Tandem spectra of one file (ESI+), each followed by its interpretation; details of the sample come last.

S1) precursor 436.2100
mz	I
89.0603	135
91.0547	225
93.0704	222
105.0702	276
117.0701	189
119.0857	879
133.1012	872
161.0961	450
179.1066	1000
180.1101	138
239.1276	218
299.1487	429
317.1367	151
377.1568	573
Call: Small ions: 119.0857 C9H11+, 117.0701 C9H9+, 105.0702 C8H9+, 93.0704 C7H9+, 91.0547 C7H7+, 89.0603 C4H9O2+. RT = 3.8 min

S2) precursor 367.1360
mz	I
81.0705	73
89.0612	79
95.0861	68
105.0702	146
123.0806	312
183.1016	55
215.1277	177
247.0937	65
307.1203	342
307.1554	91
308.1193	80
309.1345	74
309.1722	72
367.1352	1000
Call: Composition C16H24NaO8+; not identified further. This scan alone may not settle the call. RT = 3.8 min

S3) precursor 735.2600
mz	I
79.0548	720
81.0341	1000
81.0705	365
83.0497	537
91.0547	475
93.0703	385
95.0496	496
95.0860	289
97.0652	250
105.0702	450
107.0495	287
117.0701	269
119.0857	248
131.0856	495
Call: Ranked ion formulas (unconfirmed): C46H39O9+ (score 0.37, explains 100%). Small ions: 131.0856 C10H11+, 119.0857 C9H11+, 117.0701 C9H9+, 107.0495 C7H7O+, 105.0702 C8H9+, 97.0652 C6H9O+, 95.0860 C7H11+, 95.0496 C6H7O+, 93.0703 C7H9+, 91.0547 C7H7+, 83.0497 C5H7O+, 81.0705 C6H9+, 81.0341 C5H5O+, 79.0548 C6H7+. RT = 3.8 min

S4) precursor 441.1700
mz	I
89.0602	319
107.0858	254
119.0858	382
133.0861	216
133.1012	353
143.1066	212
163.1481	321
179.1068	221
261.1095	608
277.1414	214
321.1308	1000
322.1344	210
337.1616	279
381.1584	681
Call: Small ions: 163.1481 C12H19+, 119.0858 C9H11+, 107.0858 C8H11+, 89.0602 C4H9O2+. RT = 3.8 min

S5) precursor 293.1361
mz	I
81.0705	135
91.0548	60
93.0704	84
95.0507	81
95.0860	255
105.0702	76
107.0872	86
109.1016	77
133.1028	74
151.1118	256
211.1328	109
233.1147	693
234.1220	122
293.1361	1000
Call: Tentative composition C14H22NaO5+. RT = 3.8 min.
Peaks:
  293.1361 C14H22NaO5+ (precursor)
  233.1147 C12H18NaO3+ (C2H4O2 lost)
  211.1328 C12H19O3+ (C2H3NaO2 lost)
  151.1118 C10H15O+
  109.1016 C8H13+
  105.0702 C8H9+
  95.0860 C7H11+
  93.0704 C7H9+
  91.0548 C7H7+
  81.0705 C6H9+

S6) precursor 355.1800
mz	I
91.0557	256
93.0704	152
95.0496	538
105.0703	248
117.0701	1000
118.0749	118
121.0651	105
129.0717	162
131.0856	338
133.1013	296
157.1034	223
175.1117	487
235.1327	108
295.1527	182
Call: Small ions: 131.0856 C10H11+, 121.0651 C8H9O+, 117.0701 C9H9+, 105.0703 C8H9+, 95.0496 C6H7O+, 93.0704 C7H9+. RT = 3.8 min

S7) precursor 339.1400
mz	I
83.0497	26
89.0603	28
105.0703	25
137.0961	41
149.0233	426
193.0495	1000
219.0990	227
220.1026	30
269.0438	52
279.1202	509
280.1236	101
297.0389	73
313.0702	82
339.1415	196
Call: C15H24NaO7+; most likely C15H24O7 as [M+Na]+. No structure assigned. RT = 3.8 min.
Peaks:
  339.1415 C15H24NaO7+ (precursor)
  279.1202 C13H20NaO5+ (C2H4O2 lost)
  219.0990 C11H16NaO3+
  149.0233 C8H5O3+
  137.0961 C9H13O+

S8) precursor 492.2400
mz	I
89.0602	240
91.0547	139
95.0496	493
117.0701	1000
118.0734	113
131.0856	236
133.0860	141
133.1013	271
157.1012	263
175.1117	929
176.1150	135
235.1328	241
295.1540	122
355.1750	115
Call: Small ions: 157.1012 C12H13+, 131.0856 C10H11+, 117.0701 C9H9+, 95.0496 C6H7O+, 91.0547 C7H7+, 89.0602 C4H9O2+. RT = 3.8 min

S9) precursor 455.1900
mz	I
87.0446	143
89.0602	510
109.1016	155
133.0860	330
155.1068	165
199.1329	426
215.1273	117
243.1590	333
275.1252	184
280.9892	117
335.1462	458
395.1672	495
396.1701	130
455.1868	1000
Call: Small ions: 109.1016 C8H13+, 89.0602 C4H9O2+, 87.0446 C4H7O2+. RT = 3.8 min

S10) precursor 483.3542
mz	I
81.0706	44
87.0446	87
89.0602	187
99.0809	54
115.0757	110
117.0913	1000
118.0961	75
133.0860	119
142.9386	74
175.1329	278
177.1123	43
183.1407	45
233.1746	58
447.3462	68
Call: [M+H]+ of C24H50O9; best candidate, uncertain: PPG (8), CC(O)COC(C)COC(C)COC(C)COC(C)COC(C)COC(C)COC(C)CO. Class: Organooxygen compounds. RT = 3.9 min.
Possible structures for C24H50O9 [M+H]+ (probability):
  PPG (8), CC(O)COC(C)COC(C)COC(C)COC(C)COC(C)COC(C)COC(C)CO, p=0.61
  OCCCOCCCOCCCOCCCOCCCOCCCOCCCOCCCO, p=0.03
  CC(O)COC(C)COC(C)COC(C)COCC(C)OCC(C)OCC(C)OCC(C)O, p=0.03
  not listed, p=0.33
Peaks:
  233.1746 C12H25O4+
  175.1329 C9H19O3+
  117.0913 C6H13O2+
  115.0757 C6H11O2+
  99.0809 C6H11O+
  89.0602 C4H9O2+
  87.0446 C4H7O2+
  81.0706 C6H9+

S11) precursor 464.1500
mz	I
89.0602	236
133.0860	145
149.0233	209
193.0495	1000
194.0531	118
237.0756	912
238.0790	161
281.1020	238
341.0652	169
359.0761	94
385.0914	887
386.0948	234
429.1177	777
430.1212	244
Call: Small ions: 89.0602 C4H9O2+. RT = 3.9 min

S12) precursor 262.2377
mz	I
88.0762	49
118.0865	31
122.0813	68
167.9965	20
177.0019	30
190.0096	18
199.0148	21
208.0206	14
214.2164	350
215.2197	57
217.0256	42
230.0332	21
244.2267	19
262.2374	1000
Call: C14H32NO3+; most likely C14H31NO3 as [M+H]+. No structure assigned. RT = 3.9 min.
Possible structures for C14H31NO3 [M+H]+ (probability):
  N,N-bis(2-hydroxyethyl)decan-1-amine oxide, CCCCCCCCCC[N+]([O-])(CCO)CCO, p=0.35
  not listed, p=0.65
Peaks:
  262.2374 C14H32NO3+ (precursor)
  244.2267 C14H30NO2+ (H2O lost)
  214.2164 C13H28NO+ (CH4O2 lost)
  122.0813 C4H12NO3+
  118.0865 C5H12NO2+
  88.0762 C4H10NO+

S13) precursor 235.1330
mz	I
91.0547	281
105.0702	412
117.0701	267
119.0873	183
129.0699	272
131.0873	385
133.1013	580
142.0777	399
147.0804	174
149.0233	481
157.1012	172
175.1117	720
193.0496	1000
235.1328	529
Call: Composition C14H19O3+; not identified further. May be an in-source fragment. RT = 3.9 min.
Peaks:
  235.1328 C14H19O3+ (precursor)
  175.1117 C12H15O+ (C2H4O2 lost)
  157.1012 C12H13+ (C2H6O3 lost)
  149.0233 C8H5O3+ (C6H14 lost)
  147.0804 C10H11O+ (C4H8O2 lost)
  142.0777 C11H10+•
  129.0699 C10H9+
  117.0701 C9H9+
  105.0702 C8H9+
  91.0547 C7H7+

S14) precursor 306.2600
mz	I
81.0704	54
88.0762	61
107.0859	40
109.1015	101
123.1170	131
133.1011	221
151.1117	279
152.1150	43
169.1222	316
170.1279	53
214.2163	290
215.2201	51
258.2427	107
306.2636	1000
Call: Small ions: 88.0762 C4H10NO+, 81.0704 C6H9+. RT = 3.9 min

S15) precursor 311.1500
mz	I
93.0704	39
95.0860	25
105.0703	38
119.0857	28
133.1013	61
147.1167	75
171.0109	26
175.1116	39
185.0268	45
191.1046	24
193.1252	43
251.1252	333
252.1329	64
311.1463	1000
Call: Small ions: 147.1167 C11H15+, 119.0857 C9H11+, 105.0703 C8H9+, 95.0860 C7H11+, 93.0704 C7H9+. RT = 3.9 min

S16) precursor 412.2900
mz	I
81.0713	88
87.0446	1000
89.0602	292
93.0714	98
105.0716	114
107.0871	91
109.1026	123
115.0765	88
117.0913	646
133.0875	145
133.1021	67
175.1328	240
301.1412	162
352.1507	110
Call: Ranked ion formulas (unconfirmed): C19H42NO8+ (score 0.41, explains 48%). Small ions: 117.0913 C6H13O2+, 89.0602 C4H9O2+, 87.0446 C4H7O2+. RT = 3.9 min

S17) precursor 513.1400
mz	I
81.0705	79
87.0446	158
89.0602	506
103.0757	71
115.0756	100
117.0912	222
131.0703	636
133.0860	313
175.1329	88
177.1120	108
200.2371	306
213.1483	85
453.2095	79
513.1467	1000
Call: Ranked ion formulas (unconfirmed): C26H25O11+ (score 0.69, explains 82%). If C26H25O11+: main product ions: 131.0703 C6H11O3+, 117.0912 C6H13O2+, 115.0756 C6H11O2+, 103.0757 C5H11O2+, 89.0602 C4H9O2+, 87.0446 C4H7O2+, 81.0705 C6H9+. RT = 3.9 min

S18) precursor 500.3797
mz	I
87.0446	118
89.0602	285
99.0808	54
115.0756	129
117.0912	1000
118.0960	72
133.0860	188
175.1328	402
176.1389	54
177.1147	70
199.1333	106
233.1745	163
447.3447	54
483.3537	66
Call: [M+NH4]+ of C24H50O9; probably PPG (8), CC(O)COC(C)COC(C)COC(C)COC(C)COC(C)COC(C)COC(C)CO or a near isomer. Class: Organooxygen compounds. RT = 3.9 min.
Possible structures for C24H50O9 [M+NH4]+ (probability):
  PPG (8), CC(O)COC(C)COC(C)COC(C)COC(C)COC(C)COC(C)COC(C)CO, p=0.45
  CC(O)COC(C)COC(C)COC(C)COCC(C)OCC(C)OCC(C)OCC(C)O, p=0.11
  OCCCOCCCOCCCOCCCOCCCOCCCOCCCOCCCO, p=0.07
  not listed, p=0.37
Peaks:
  483.3537 C24H51O9+ (NH3 lost)
  233.1745 C12H25O4+
  199.1333 C11H19O3+
  175.1328 C9H19O3+
  117.0912 C6H13O2+
  115.0756 C6H11O2+
  99.0808 C6H11O+
  89.0602 C4H9O2+
  87.0446 C4H7O2+

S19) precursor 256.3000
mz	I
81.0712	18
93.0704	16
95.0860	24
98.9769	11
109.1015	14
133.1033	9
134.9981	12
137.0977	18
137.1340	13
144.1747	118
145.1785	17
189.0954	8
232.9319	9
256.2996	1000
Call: Composition C17H38N+; not identified further. This scan alone may not settle the call. RT = 3.9 min

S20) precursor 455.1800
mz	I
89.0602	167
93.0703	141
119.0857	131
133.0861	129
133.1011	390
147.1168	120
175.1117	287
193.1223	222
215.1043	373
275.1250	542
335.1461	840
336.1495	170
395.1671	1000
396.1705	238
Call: Small ions: 147.1168 C11H15+, 119.0857 C9H11+, 93.0703 C7H9+, 89.0602 C4H9O2+. RT = 3.9 min

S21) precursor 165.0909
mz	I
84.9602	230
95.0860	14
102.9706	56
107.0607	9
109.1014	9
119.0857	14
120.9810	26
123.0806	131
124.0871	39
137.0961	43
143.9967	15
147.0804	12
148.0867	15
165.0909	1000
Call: Composition C10H13O2+; not identified further. RT = 3.9 min

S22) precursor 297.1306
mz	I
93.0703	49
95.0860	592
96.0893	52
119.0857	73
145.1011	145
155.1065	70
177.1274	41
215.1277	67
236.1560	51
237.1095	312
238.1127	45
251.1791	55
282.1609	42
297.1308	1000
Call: C13H22NaO6+; most likely C13H22O6 as [M+Na]+. No structure assigned. RT = 3.9 min.
Possible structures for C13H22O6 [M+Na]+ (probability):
  (3,5-diacetyloxy-2,4-dimethylpentyl) acetate, CC(=O)OCC(C)C(OC(C)=O)C(C)COC(C)=O, p=0.05
  2,2-bis(acetyloxymethyl)pentyl acetate, CCCC(COC(C)=O)(COC(C)=O)COC(C)=O, p=0.05
  4,7-diacetyloxyheptyl acetate, CC(=O)OCCCC(CCCOC(C)=O)OC(C)=O, p=0.04
  not listed, p=0.86
Peaks:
  297.1308 C13H22NaO6+ (precursor)
  237.1095 C11H18NaO4+ (C2H4O2 lost)
  215.1277 C11H19O4+ (C2H3NaO2 lost)
  177.1274 C12H17O+
  155.1065 C9H15O2+
  145.1011 C11H13+
  119.0857 C9H11+
  95.0860 C7H11+
  93.0703 C7H9+

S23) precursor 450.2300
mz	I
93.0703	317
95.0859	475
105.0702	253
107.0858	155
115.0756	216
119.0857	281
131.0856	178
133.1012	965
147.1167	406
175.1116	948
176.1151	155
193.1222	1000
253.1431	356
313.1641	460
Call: Small ions: 147.1167 C11H15+, 131.0856 C10H11+, 119.0857 C9H11+, 115.0756 C6H11O2+, 107.0858 C8H11+, 105.0702 C8H9+, 95.0859 C7H11+, 93.0703 C7H9+. RT = 3.9 min

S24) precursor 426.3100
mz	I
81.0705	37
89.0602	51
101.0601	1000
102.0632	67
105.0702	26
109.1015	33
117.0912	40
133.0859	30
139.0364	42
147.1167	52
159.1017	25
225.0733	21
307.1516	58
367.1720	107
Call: Small ions: 147.1167 C11H15+, 101.0601 C5H9O2+, 89.0602 C4H9O2+. RT = 4.0 min

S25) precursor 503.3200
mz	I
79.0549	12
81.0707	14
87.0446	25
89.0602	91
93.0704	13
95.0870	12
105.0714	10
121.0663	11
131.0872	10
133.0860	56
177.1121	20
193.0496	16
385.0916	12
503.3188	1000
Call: Small ions: 93.0704 C7H9+, 89.0602 C4H9O2+, 87.0446 C4H7O2+, 81.0707 C6H9+, 79.0549 C6H7+. RT = 4.0 min

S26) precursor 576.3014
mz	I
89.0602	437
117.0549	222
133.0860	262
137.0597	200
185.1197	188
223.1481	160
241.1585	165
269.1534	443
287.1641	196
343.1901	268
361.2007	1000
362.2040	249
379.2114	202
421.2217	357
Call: C27H46NO12+; most likely C27H42O12 as [M+NH4]+. No structure assigned. RT = 4.0 min.
Peaks:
  379.2114 C21H31O6+
  287.1641 C18H23O3+
  269.1534 C18H21O2+
  241.1585 C17H21O+
  223.1481 C17H19+
  185.1197 C13H15N+•
  137.0597 C8H9O2+
  117.0549 C5H9O3+
  89.0602 C4H9O2+

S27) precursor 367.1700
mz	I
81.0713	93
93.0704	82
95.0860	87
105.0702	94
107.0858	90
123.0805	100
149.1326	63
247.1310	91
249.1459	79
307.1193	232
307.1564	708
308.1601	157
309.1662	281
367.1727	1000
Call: Small ions: 149.1326 C11H17+, 107.0858 C8H11+, 105.0702 C8H9+, 95.0860 C7H11+, 93.0704 C7H9+. RT = 4.0 min

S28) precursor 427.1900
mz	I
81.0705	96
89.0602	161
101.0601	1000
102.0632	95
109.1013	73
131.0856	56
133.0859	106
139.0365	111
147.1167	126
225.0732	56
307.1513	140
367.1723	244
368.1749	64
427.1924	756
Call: Small ions: 147.1167 C11H15+, 131.0856 C10H11+, 109.1013 C8H13+, 101.0601 C5H9O2+, 89.0602 C4H9O2+, 81.0705 C6H9+. RT = 4.0 min

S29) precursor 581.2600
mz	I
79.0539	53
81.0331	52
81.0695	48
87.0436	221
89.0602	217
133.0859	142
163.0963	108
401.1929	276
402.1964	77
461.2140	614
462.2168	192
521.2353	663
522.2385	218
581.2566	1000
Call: Tentative composition C27H42NaO12+. RT = 4.0 min.
Peaks:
  581.2566 C27H42NaO12+ (precursor)
  521.2353 C25H38NaO10+ (C2H4O2 lost)
  461.2140 C23H34NaO8+
  401.1929 C21H30NaO6+
  163.0963 C7H15O4+
  89.0602 C4H9O2+
  87.0436 C4H7O2+
  81.0695 C6H9+
  81.0331 C5H5O+
  79.0539 C6H7+

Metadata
Species: Homo sapiens
MS platform: Q Exactive
Preparation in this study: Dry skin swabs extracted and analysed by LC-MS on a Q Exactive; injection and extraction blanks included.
Material: skin swab, left hip (dry swab)
Time: 4 days since placement
Clinical group: pre rupture
Data set: Swabs from Forensics Body Decomposition Project
